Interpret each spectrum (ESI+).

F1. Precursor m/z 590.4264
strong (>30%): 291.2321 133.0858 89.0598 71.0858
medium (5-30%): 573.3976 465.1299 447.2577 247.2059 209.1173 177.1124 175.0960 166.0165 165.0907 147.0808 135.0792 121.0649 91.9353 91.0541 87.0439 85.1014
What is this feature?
Tentatively CCCCCCCCCc1ccc(OCCOCCOCCOCCOCCOCCOCCOCCO)cc1 or a related isomer (C31H56O9, [M+NH4]+). It comes off at 510 s.
Structure candidates for C31H56O9 [M+NH4]+, most likely first: CCCCCCCCCc1ccc(OCCOCCOCCOCCOCCOCCOCCOCCO)cc1 (0.15); CCCCCCC(C)(C)c1ccc(OCCOCCOCCOCCOCCOCCOCCOCCO)cc1 (0.15); something else (0.70)
Annotated peaks: 71.0858 = C5H11+; 85.1014 = C6H13+; 87.0439 = C4H7O2+; 91.0541 = C7H7+; 121.0649 = C8H9O+; 147.0808 = C10H11O+; 165.0907 = C10H13O2+; 175.0960 = C8H15O4+; 209.1173 = C12H17O3+; 247.2059 = C17H27O+; 291.2321 = C19H31O2+; 447.2577 = C22H39O9+

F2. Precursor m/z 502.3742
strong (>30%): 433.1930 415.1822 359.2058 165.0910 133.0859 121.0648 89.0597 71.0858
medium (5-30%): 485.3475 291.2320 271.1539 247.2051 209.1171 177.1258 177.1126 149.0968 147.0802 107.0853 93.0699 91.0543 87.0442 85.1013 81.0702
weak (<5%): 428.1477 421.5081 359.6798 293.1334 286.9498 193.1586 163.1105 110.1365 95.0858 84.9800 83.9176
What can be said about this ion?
Tentatively CCCCCCCCCc1ccc(OCCOCCOCCOCCOCCOCCO)cc1 or a related isomer (C27H48O7, [M+NH4]+). It comes off at 513 s.
Structure candidates for C27H48O7 [M+NH4]+, most likely first: CCCCCCC(C)(C)c1ccc(OCCOCCOCCOCCOCCOCCO)cc1 (0.21); CCCCCCCCCc1ccc(OCCOCCOCCOCCOCCOCCO)cc1 (0.14); something else (0.65)
Annotated peaks: 71.0858 = C5H11+; 81.0702 = C6H9+; 85.1013 = C6H13+; 87.0442 = C4H7O2+; 91.0543 = C7H7+; 93.0699 = C7H9+; 107.0853 = C8H11+; 121.0648 = C8H9O+; 147.0802 = C10H11O+; 149.0968 = C10H13O+; 165.0910 = C10H13O2+; 209.1171 = C12H17O3+; 247.2051 = C17H27O+; 271.1539 = C14H23O5+; 359.2058 = C18H31O7+; 485.3475 = C27H49O7+

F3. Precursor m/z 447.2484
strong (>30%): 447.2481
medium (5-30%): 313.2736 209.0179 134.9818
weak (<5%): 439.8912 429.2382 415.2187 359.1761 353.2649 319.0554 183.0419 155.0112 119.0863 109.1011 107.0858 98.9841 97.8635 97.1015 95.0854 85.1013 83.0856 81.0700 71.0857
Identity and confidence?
Tentatively CCCCCCCCCCCCCCCC(=O)OCC(O)COP(=O)(O)OC or a related isomer (C20H41O7P, [M+Na]+). It comes off at 513 s.
Structure candidates for C20H41O7P [M+Na]+, most likely first: CCCCCCCCCCCCCCCC(=O)OCC(O)COP(=O)(O)OC (0.36); CCCCCCCCCCCCCCCC(=O)OC(CO)COP(=O)(O)OC (in silico) (0.04); something else (0.60)
Annotated peaks: 71.0857 = C5H11+; 81.0700 = C6H9+; 83.0856 = C6H11+; 85.1013 = C6H13+; 95.0854 = C7H11+; 97.1015 = C7H13+; 107.0858 = C8H11+; 109.1011 = C8H13+; 119.0863 = C9H11+; 134.9818 = CH5NaO4P+; 209.0179 = C4H11NaO6P+; 313.2736 = C19H37O3+; 429.2382 = C20H39NaO6P+; 447.2481 = C20H41NaO7P+ (precursor)

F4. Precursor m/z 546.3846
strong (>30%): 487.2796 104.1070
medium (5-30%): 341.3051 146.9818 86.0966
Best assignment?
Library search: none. No formula scored well. Fragments with one fitting formula: 104.1070 C5H14NO+, 86.0966 C5H12N+. It comes off at 505 s.

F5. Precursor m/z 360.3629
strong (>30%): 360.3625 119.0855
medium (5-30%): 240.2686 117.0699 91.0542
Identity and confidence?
Tentatively (4-ethylphenyl)methyl-dimethyl-tetradecylazanium, CCCCCCCCCCCCCC[N+](C)(C)Cc1ccc(CC)cc1 or a related isomer (C25H46N, [M]+). It comes off at 517 s.
Structure candidates for C25H46N [M]+, most likely first: (4-ethylphenyl)methyl-dimethyl-tetradecylazanium, CCCCCCCCCCCCCC[N+](C)(C)Cc1ccc(CC)cc1 (0.62); something else (0.38)
Annotated peaks: 91.0542 = C7H7+; 117.0699 = C9H9+; 119.0855 = C9H11+; 240.2686 = C16H34N+; 360.3625 = C25H46N+ (precursor)

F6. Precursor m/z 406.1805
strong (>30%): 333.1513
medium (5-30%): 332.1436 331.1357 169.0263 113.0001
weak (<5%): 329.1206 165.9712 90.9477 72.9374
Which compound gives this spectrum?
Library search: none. Formula candidates: C14H29N3NaO9+ (score 0.08, explains 69%). It comes off at 515 s.

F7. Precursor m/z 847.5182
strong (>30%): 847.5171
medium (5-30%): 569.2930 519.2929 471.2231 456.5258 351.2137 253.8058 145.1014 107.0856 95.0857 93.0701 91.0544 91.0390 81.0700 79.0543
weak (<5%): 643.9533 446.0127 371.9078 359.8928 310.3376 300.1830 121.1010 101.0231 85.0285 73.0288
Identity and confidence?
Ion C45H76NaO13+, likely [M+Na]+ of C45H76O13; structure open. This scan alone may not settle the call. It comes off at 516 s.
Annotated peaks: 73.0288 = C3H5O2+; 79.0543 = C6H7+; 81.0700 = C6H9+; 85.0285 = C4H5O2+; 91.0390 = C3H7O3+; 91.0544 = C7H7+; 93.0701 = C7H9+; 95.0857 = C7H11+; 101.0231 = C4H5O3+; 107.0856 = C8H11+; 145.1014 = C11H13+; 351.2137 = C18H32NaO5+; 471.2231 = C23H35O10+; 519.2929 = C27H44NaO8+; 569.2930 = C27H46NaO11+; 847.5171 = C45H76NaO13+ (precursor)

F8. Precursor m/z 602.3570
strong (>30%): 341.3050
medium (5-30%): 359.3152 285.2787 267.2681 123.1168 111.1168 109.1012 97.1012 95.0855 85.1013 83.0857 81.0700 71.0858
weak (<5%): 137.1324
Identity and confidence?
Likely the lipid SQMG 18:0 (C27H52O11S, [M+NH4]+). It comes off at 507 s.
Annotated peaks: 71.0858 = C5H11+; 81.0700 = C6H9+; 83.0857 = C6H11+; 85.1013 = C6H13+; 95.0855 = C7H11+; 97.1012 = C7H13+; 109.1012 = C8H13+; 111.1168 = C8H15+; 123.1168 = C9H15+; 267.2681 = C18H35O+; 285.2787 = C18H37O2+; 341.3050 = C21H41O3+; 359.3152 = C21H43O4+

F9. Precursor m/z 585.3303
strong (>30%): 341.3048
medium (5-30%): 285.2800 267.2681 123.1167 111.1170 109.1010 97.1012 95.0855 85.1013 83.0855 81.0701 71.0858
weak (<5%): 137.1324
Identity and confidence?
A weak lead: SQMG 18:0, C27H52O11S, [M+H]+. It comes off at 508 s.
Annotated peaks: 71.0858 = C5H11+; 81.0701 = C6H9+; 83.0855 = C6H11+; 85.1013 = C6H13+; 95.0855 = C7H11+; 97.1012 = C7H13+; 109.1010 = C8H13+; 111.1170 = C8H15+; 123.1167 = C9H15+; 267.2681 = C18H35O+; 341.3048 = C21H41O3+

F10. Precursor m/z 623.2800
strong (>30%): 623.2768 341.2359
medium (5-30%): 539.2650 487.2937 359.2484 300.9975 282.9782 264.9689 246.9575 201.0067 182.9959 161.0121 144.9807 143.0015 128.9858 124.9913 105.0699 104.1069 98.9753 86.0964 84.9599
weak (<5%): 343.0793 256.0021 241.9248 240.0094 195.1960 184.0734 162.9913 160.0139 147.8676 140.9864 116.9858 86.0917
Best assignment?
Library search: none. No formula scored well. Fragments with one fitting formula: 105.0699 C8H9+, 104.1069 C5H14NO+, 86.0964 C5H12N+. It comes off at 508 s.

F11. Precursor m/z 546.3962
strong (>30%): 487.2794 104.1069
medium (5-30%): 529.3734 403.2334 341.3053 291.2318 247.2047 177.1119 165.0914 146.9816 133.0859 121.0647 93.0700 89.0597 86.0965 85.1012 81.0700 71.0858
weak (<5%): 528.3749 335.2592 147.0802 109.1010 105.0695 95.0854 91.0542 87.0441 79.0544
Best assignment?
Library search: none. No formula scored well. Fragments with one fitting formula: 165.0914 C10H13O2+, 133.0859 C6H13O3+, 121.0647 C8H9O+, 104.1069 C5H14NO+, 93.0700 C7H9+, 89.0597 C4H9O2+, 86.0965 C5H12N+, 85.1012 C6H13+, 81.0700 C6H9+, 71.0858 C5H11+. It comes off at 512 s.

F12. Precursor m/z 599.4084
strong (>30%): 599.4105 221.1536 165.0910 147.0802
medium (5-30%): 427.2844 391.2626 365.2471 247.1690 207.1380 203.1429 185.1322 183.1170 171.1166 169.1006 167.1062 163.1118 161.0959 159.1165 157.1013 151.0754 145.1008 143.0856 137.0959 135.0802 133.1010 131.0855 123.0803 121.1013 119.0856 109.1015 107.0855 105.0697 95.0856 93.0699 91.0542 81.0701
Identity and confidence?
Ion formula probably C40H55O4+. It comes off at 511 s.
Annotated peaks: 81.0701 = C6H9+; 91.0542 = C7H7+; 93.0699 = C7H9+; 95.0856 = C7H11+; 105.0697 = C8H9+; 107.0855 = C8H11+; 109.1015 = C8H13+; 119.0856 = C9H11+; 123.0803 = C8H11O+; 131.0855 = C10H11+; 133.1010 = C10H13+; 135.0802 = C9H11O+; 137.0959 = C9H13O+; 143.0856 = C11H11+; 145.1008 = C11H13+; 147.0802 = C10H11O+; 151.0754 = C9H11O2+; 157.1013 = C12H13+; 159.1165 = C12H15+; 161.0959 = C11H13O+; 163.1118 = C11H15O+; 165.0910 = C10H13O2+; 167.1062 = C10H15O2+; 169.1006 = C13H13+; 171.1166 = C13H15+; 183.1170 = C14H15+; 185.1322 = C14H17+; 203.1429 = C14H19O+; 207.1380 = C13H19O2+; 221.1536 = C14H21O2+; 247.1690 = C16H23O2+; 365.2471 = C25H33O2+; 391.2626 = C27H35O2+; 427.2844 = C27H39O4+; 599.4105 = C40H55O4+ (precursor)

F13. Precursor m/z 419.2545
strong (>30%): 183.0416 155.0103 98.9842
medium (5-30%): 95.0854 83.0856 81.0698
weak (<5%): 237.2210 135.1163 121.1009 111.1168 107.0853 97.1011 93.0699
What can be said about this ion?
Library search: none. Formula candidates: C19H41NaO6P+ (score 0.15, explains 94%). Fragments with one fitting formula: 95.0854 C7H11+, 83.0856 C6H11+, 81.0698 C6H9+. It comes off at 514 s.

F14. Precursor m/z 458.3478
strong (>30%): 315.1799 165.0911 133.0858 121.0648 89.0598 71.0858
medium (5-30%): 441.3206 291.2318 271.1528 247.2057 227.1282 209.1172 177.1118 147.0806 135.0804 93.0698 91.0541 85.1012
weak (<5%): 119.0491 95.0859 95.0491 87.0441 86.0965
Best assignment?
Tentatively CCCCCCCCCc1ccc(OCCOCCOCCOCCOCCO)cc1 or a related isomer (C25H44O6, [M+NH4]+). Class: Benzene and substituted derivatives. It comes off at 514 s.
Structure candidates for C25H44O6 [M+NH4]+, most likely first: CCCCCCC(C)(C)c1ccc(OCCOCCOCCOCCOCCO)cc1 (0.28); CCCCCCCCCc1ccc(OCCOCCOCCOCCOCCO)cc1 (0.14); something else (0.58)
Annotated peaks: 71.0858 = C5H11+; 85.1012 = C6H13+; 91.0541 = C7H7+; 93.0698 = C7H9+; 95.0491 = C6H7O+; 119.0491 = C8H7O+; 121.0648 = C8H9O+; 135.0804 = C9H11O+; 147.0806 = C10H11O+; 165.0911 = C10H13O2+; 209.1172 = C12H17O3+; 227.1282 = C12H19O4+; 247.2057 = C17H27O+; 315.1799 = C16H27O6+; 441.3206 = C25H45O6+

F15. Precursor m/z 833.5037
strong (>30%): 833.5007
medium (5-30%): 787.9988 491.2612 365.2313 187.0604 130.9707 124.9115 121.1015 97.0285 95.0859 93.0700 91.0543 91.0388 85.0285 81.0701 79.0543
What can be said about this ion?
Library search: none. No formula scored well. Fragments with one fitting formula: 97.0285 C5H5O2+, 95.0859 C7H11+, 93.0700 C7H9+, 91.0543 C7H7+, 91.0388 C3H7O3+, 85.0285 C4H5O2+, 81.0701 C6H9+, 79.0543 C6H7+. It comes off at 515 s.

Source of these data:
Listed for the study as a whole: Homo sapiens, Solanum lycopersicum
MS platform: Q Exactive
Preparation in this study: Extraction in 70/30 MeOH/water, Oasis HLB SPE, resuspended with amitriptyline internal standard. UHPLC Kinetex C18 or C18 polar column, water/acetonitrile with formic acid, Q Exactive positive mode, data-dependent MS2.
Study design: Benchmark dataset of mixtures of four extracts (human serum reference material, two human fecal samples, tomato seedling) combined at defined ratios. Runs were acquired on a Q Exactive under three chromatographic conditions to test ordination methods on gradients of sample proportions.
Extract: 70/30 methanol/water, SPE
Material: mixture of extracts
Group: mixture percent fecal 1_fecal 2_tomato_serum: 0_0_75_25
Method: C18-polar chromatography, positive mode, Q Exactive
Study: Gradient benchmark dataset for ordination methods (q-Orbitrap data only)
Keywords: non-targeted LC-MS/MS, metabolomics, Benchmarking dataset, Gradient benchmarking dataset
